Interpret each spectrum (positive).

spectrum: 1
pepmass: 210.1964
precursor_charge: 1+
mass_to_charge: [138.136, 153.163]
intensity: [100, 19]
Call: Ion formula C12H24N3+; adduct and structure open. A better scan would help confirm this. Some main peaks are unassigned, so the spectrum may be mixed. tR 741 s.

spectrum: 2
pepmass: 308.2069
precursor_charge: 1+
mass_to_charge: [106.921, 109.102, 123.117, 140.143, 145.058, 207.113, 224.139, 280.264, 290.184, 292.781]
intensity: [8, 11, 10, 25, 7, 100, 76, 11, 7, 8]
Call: Fragments with one fitting formula: 140.143 C9H18N+, 109.102 C8H13+. tR 745 s.

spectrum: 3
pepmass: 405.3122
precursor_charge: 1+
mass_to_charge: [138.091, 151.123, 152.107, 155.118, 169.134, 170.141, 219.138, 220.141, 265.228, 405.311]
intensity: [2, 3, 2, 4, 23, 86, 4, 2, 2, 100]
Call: Tentative formulas, best first: C24H41N2O3+ (92% of fragment height). tR 753 s.

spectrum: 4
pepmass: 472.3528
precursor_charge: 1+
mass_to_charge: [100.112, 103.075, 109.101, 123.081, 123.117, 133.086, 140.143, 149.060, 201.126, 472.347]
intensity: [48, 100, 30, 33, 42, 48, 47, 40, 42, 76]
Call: Tentative formulas, best first: C28H46N3O3+ (79% of fragment height). Fragments with one fitting formula: 140.143 C9H18N+, 123.117 C9H15+, 123.081 C8H11O+, 109.101 C8H13+, 100.112 C6H14N+. tR 758 s.

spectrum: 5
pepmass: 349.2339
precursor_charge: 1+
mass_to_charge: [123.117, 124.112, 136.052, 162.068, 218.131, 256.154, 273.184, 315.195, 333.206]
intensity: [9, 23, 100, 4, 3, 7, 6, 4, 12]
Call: Fragments with one fitting formula: 124.112 C8H14N+, 123.117 C9H15+. tR 760 s.

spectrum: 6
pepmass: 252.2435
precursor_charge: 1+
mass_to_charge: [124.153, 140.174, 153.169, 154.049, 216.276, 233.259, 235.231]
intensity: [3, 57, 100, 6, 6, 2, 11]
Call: Ion formula C15H30N3+; adduct and structure open. A better scan would help confirm this. Some main peaks are unassigned, so the spectrum may be mixed. tR 768 s.

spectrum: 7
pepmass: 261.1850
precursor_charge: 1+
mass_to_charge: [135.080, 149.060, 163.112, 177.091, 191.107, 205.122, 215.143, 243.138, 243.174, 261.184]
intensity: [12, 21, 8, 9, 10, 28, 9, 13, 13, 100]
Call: Ion C17H25O2+, likely [M+H]+ of C17H24O2; structure open. Confidence 0.83. tR 771 s.

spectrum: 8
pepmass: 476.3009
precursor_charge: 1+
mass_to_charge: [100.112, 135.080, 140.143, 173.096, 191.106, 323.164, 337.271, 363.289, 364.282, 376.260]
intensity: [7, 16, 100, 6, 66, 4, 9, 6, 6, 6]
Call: Best ion formula, uncertain: C27H42NO6+. Confidence 0.58. tR 773 s.

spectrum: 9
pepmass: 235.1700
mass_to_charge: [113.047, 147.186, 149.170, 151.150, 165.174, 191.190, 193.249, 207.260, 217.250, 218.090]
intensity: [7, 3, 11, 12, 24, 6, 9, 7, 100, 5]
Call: Best ion formula, uncertain: C15H23O2+. A better scan would help confirm this. Some main peaks are unassigned, so the spectrum may be mixed. tR 775 s.

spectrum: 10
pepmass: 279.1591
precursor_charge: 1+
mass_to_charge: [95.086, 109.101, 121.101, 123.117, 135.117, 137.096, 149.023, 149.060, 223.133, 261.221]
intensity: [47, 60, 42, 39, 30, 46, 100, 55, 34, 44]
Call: Ion C16H23O4+, likely [M+H]+ of C16H22O4; structure open. Confidence 1.00. tR 776 s.
Ranked candidates for C16H22O4 [M+H]+: Dibutyl phthalate, CCCCOC(=O)c1ccccc1C(=O)OCCCC (0.17) | Diisobutyl phthalate, CC(C)COC(=O)c1ccccc1C(=O)OCC(C)C (0.10) | Octyl hydrogen phthalate, CCCCCCCCOC(=O)c1ccccc1C(=O)O (0.06) | MEHP, CCCCC(CC)COC(=O)c1ccccc1C(=O)O (0.03) | other (0.64)

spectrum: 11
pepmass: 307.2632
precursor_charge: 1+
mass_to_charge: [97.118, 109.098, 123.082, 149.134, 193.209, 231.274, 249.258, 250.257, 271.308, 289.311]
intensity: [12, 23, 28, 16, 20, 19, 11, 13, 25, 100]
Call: Best ion formula, uncertain: C20H35O2+. Some main peaks are unassigned, so the spectrum may be mixed. tR 778 s.

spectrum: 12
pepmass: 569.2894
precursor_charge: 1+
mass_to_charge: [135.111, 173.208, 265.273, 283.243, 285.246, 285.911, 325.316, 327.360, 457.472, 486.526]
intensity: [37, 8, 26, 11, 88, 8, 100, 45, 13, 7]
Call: Best ion formula, uncertain: C36H41O6+. A better scan would help confirm this. Some main peaks are unassigned, so the spectrum may be mixed. tR 794 s.

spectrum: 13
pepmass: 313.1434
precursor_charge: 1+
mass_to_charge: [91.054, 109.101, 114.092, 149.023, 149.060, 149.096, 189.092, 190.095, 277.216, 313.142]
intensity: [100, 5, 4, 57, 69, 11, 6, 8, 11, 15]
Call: [M+H]+ of C19H20O4; probably Benzyl butyl phthalate, CCCCOC(=O)c1ccccc1C(=O)OCc1ccccc1 or a near isomer. Confidence 0.71. tR 806 s.
Ranked candidates for C19H20O4 [M+H]+: Benzyl butyl phthalate, CCCCOC(=O)c1ccccc1C(=O)OCc1ccccc1 (0.71) | other (0.29)

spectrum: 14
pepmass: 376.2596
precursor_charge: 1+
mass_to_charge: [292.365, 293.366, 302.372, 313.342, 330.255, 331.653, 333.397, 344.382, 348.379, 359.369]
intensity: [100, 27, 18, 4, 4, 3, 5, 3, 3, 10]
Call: Ion formula C21H34N3O3+; adduct and structure open. A better scan would help confirm this. tR 807 s.

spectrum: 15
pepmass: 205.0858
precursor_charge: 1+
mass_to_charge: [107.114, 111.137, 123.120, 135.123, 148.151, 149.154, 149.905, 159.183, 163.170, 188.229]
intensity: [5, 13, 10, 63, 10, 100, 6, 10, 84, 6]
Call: Ion formula C12H13O3+; adduct and structure open. A better scan would help confirm this. Some main peaks are unassigned, so the spectrum may be mixed. tR 812 s.

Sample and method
Sample origin: Homo sapiens
Acquired on: LTQ Orbitrap Velos
Time: 24 h
Treatment: mock infection
Material: primary human airway epithelial cells
Method: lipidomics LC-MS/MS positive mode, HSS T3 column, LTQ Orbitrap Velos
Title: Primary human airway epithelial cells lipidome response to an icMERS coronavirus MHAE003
